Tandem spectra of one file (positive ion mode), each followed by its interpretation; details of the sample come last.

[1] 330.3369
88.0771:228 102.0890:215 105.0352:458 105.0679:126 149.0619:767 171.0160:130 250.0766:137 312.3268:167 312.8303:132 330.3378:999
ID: Best ion formula, uncertain: C20H44NO2+. Some main peaks are unassigned, so the spectrum may be mixed. Retention time: 360 s.

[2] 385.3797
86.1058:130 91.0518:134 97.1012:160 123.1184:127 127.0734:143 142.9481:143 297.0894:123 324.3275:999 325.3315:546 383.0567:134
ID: By mass alone: 97.1012 C7H13+. Retention time: 392 s.

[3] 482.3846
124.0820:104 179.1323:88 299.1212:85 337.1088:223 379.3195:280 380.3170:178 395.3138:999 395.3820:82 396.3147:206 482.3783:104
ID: Candidate ion formulas, none certain: C28H52NO5+ 0.16. Retention time: 419 s.

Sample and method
Study organism: Porites
MS platform: maXis
Method: maXis QTOF
Data set: Coral Interface Metabolomics
Tags: Coral
